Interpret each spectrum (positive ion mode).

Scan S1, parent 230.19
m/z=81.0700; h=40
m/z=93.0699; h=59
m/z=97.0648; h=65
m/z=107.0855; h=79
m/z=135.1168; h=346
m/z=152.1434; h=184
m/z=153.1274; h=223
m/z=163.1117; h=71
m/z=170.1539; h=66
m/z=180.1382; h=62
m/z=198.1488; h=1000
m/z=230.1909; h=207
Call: Small ions: 152.1434 C10H18N+, 135.1168 C10H15+, 107.0855 C8H11+, 93.0699 C7H9+. RT = 445 s

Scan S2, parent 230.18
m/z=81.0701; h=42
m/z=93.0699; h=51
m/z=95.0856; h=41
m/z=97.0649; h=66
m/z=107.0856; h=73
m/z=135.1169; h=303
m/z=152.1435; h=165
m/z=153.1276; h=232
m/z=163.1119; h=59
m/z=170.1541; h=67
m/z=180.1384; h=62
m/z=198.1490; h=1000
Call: No annotation. RT = 446 s

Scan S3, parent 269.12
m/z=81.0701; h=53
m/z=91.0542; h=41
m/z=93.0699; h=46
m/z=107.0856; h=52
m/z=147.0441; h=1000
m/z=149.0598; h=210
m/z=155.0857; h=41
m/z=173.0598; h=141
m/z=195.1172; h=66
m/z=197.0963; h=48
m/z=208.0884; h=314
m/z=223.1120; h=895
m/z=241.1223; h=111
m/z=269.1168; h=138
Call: Probably not a sample metabolite as such: calcium adduct ion, CaC10H26O3Cl+. (p = 0.56). RT = 449 s

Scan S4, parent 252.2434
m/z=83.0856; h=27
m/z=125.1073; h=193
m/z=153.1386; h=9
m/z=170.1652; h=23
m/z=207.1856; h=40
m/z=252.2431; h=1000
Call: Small ions: 170.1652 C9H20N3+, 125.1073 C7H13N2+, 83.0856 C6H11+. RT = 450 s

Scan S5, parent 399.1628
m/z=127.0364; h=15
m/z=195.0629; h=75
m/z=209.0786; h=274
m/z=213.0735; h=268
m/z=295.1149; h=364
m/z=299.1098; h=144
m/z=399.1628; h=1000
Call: Not annotated. RT = 450 s

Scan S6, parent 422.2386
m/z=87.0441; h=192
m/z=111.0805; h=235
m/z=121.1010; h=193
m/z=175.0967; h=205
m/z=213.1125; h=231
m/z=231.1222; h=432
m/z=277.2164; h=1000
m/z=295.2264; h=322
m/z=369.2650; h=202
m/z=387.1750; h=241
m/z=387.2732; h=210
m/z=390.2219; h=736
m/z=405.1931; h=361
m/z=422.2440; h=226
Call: Small ions: 121.1010 C9H13+, 111.0805 C7H11O+, 87.0441 C4H7O2+. RT = 451 s

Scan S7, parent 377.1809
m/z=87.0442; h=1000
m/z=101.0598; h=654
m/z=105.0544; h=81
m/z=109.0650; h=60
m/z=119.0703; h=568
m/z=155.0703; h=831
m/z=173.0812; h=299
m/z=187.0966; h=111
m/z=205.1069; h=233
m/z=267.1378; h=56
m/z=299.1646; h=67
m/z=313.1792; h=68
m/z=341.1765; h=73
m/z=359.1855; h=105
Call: Small ions: 173.0812 C8H13O4+, 155.0703 C8H11O3+, 119.0703 C5H11O3+, 109.0650 C7H9O+, 105.0544 C4H9O3+, 101.0598 C5H9O2+, 87.0442 C4H7O2+. RT = 451 s

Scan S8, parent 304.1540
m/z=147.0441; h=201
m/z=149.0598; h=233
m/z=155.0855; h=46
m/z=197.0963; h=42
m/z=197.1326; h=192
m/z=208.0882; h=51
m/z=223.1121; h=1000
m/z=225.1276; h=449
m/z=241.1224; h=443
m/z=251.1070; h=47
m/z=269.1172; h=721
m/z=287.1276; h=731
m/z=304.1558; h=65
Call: Unknown. RT = 453 s

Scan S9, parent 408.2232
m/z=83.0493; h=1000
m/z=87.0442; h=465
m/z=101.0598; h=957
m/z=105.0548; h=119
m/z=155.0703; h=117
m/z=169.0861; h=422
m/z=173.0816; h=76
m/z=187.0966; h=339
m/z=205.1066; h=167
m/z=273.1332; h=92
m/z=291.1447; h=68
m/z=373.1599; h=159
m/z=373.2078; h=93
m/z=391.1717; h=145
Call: Small ions: 169.0861 C9H13O3+, 155.0703 C8H11O3+, 105.0548 C4H9O3+, 101.0598 C5H9O2+, 87.0442 C4H7O2+, 83.0493 C5H7O+. RT = 455 s

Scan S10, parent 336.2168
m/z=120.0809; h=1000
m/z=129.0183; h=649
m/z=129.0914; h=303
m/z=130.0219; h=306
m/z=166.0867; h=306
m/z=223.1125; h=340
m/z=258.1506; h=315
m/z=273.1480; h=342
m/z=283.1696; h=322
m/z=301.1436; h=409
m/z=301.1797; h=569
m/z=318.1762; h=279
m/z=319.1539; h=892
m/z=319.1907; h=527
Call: Small ions: 166.0867 C9H12NO2+, 129.0914 C7H13O2+, 129.0183 C5H5O4+, 120.0809 C8H10N+. RT = 457 s

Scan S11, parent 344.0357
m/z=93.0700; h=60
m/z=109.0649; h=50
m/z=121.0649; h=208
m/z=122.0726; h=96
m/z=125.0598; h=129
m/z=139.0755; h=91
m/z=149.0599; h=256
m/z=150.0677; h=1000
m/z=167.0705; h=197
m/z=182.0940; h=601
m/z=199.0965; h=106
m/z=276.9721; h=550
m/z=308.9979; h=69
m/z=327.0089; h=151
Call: Small ions: 139.0755 C8H11O2+, 125.0598 C7H9O2+, 121.0649 C8H9O+, 93.0700 C7H9+. RT = 457 s

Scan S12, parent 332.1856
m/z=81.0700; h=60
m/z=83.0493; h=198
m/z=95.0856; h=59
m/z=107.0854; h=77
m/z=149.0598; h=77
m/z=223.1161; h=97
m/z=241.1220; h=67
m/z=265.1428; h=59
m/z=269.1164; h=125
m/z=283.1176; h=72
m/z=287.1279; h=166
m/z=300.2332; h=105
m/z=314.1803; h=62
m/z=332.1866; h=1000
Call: Small ions: 107.0854 C8H11+, 95.0856 C7H11+, 83.0493 C5H7O+, 81.0700 C6H9+. RT = 457 s

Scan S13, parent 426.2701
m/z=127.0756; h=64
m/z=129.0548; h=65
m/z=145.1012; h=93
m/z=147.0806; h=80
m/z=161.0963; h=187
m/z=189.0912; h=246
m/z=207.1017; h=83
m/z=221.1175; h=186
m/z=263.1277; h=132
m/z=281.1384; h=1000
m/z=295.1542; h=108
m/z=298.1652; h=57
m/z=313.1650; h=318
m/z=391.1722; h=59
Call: Small ions: 145.1012 C11H13+, 129.0548 C6H9O3+, 127.0756 C7H11O2+. RT = 458 s

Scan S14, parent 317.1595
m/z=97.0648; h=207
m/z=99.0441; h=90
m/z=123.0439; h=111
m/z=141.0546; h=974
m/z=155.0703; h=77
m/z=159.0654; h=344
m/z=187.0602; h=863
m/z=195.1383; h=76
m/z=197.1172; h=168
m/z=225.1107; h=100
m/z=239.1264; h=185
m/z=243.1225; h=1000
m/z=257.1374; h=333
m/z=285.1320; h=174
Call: Small ions: 159.0654 C7H11O4+, 155.0703 C8H11O3+, 141.0546 C7H9O3+, 123.0439 C7H7O2+, 99.0441 C5H7O2+, 97.0648 C6H9O+. RT = 463 s

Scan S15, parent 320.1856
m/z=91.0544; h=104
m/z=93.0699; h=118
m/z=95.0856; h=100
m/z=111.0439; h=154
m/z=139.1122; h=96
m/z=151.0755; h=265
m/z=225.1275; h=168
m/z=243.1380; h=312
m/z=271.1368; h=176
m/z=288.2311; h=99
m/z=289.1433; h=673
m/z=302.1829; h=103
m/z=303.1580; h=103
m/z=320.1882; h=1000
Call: Small ions: 151.0755 C9H11O2+, 139.1122 C9H15O+, 111.0439 C6H7O2+, 95.0856 C7H11+, 93.0699 C7H9+, 91.0544 C7H7+. RT = 467 s

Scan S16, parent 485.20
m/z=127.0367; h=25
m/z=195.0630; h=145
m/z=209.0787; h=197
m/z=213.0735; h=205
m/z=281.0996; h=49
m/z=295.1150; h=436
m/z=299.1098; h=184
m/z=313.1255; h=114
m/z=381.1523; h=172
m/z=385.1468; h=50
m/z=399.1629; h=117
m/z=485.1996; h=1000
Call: No annotation. RT = 468 s

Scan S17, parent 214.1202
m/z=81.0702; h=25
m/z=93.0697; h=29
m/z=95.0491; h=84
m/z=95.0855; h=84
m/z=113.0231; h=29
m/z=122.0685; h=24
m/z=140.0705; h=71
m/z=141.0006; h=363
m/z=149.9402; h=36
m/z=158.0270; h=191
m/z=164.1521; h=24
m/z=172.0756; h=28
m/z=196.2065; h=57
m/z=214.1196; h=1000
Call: Small ions: 140.0705 C7H10NO2+, 113.0231 C5H5O3+, 95.0855 C7H11+, 95.0491 C6H7O+, 93.0697 C7H9+, 81.0702 C6H9+. RT = 469 s

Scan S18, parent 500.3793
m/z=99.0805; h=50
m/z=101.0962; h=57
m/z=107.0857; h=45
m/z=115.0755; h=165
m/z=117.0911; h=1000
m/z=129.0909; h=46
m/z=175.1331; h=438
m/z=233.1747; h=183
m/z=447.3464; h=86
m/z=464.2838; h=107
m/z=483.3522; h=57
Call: Small ions: 117.0911 C6H13O2+, 115.0755 C6H11O2+, 101.0962 C6H13O+. RT = 470 s

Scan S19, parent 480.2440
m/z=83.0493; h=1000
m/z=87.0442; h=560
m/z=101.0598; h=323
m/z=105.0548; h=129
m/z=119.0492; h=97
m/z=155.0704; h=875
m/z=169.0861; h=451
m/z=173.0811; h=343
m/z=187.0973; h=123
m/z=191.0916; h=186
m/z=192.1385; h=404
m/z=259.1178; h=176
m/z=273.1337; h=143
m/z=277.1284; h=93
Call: Small ions: 173.0811 C8H13O4+, 169.0861 C9H13O3+, 155.0704 C8H11O3+, 105.0548 C4H9O3+, 101.0598 C5H9O2+, 87.0442 C4H7O2+, 83.0493 C5H7O+. RT = 470 s

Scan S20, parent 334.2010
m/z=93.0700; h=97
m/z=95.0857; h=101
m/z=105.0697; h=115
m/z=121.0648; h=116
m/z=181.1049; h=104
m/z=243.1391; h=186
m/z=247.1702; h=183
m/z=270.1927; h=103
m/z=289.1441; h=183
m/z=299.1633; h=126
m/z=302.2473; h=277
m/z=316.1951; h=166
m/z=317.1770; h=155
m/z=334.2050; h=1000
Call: Small ions: 121.0648 C8H9O+, 105.0697 C8H9+, 95.0857 C7H11+, 93.0700 C7H9+. RT = 471 s

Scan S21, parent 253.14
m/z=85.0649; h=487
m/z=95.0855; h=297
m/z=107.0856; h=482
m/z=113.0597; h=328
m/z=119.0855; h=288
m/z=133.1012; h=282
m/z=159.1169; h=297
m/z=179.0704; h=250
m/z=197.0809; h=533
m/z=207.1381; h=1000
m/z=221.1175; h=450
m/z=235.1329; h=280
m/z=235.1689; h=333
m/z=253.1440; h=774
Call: Small ions: 113.0597 C6H9O2+, 95.0855 C7H11+, 85.0649 C5H9O+. RT = 475 s

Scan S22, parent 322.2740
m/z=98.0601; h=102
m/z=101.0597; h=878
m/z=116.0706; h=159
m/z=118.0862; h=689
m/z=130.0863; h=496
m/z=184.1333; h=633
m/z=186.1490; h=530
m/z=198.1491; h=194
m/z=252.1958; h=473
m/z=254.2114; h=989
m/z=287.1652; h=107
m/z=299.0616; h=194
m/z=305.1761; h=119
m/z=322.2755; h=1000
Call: Small ions: 130.0863 C6H12NO2+, 118.0862 C5H12NO2+, 116.0706 C5H10NO2+, 101.0597 C5H9O2+, 98.0601 C5H8NO+. RT = 479 s

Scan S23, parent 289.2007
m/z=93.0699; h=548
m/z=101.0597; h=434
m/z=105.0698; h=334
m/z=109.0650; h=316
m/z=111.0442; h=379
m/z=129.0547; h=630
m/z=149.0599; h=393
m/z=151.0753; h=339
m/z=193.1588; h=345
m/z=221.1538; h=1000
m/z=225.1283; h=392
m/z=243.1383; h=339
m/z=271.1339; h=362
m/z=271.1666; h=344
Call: Small ions: 129.0547 C6H9O3+, 101.0597 C5H9O2+. RT = 482 s

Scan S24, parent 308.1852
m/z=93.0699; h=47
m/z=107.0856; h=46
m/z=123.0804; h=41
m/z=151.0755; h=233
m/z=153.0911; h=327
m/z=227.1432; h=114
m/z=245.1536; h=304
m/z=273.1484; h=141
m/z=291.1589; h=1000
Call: Small ions: 153.0911 C9H13O2+, 151.0755 C9H11O2+. RT = 482 s

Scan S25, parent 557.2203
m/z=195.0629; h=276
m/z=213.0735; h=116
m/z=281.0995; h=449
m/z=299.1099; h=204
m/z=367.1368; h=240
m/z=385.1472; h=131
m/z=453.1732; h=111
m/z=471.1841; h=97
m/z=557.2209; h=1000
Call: Unassigned. RT = 485 s

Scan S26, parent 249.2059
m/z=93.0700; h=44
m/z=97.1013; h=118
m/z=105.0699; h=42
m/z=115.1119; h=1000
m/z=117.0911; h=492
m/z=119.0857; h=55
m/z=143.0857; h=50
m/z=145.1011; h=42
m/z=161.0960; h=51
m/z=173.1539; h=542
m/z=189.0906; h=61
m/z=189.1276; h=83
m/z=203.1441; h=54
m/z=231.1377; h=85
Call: Small ions: 173.1539 C10H21O2+, 117.0911 C6H13O2+, 115.1119 C7H15O+. RT = 485 s

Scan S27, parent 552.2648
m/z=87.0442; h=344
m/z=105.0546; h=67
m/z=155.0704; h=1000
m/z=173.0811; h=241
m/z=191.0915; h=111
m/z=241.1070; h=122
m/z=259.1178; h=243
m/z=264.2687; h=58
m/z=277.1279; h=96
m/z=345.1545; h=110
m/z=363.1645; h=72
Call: Small ions: 173.0811 C8H13O4+, 155.0704 C8H11O3+, 105.0546 C4H9O3+, 87.0442 C4H7O2+. RT = 486 s

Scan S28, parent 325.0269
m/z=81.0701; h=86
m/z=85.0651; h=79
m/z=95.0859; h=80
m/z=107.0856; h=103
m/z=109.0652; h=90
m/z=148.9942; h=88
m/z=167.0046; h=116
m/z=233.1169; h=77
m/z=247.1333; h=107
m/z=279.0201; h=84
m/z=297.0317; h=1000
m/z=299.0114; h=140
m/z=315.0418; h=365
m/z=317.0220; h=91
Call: Small ions: 109.0652 C7H9O+, 107.0856 C8H11+, 95.0859 C7H11+, 85.0651 C5H9O+, 81.0701 C6H9+. RT = 489 s

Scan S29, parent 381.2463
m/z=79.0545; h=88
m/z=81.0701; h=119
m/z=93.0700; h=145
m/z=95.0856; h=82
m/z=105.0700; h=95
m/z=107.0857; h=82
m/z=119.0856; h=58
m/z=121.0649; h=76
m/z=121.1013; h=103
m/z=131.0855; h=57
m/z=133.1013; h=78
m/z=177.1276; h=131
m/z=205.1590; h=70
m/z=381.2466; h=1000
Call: Small ions: 133.1013 C10H13+, 131.0855 C10H11+, 121.1013 C9H13+, 121.0649 C8H9O+, 119.0856 C9H11+, 107.0857 C8H11+, 105.0700 C8H9+, 95.0856 C7H11+, 93.0700 C7H9+, 81.0701 C6H9+, 79.0545 C6H7+. RT = 490 s

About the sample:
Source given for the study: environmental samples
Acquired on: Q Exactive
Material: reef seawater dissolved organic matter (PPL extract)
Extract: solid-phase extraction (PPL)
Setting: coral reef, Moorea
Title: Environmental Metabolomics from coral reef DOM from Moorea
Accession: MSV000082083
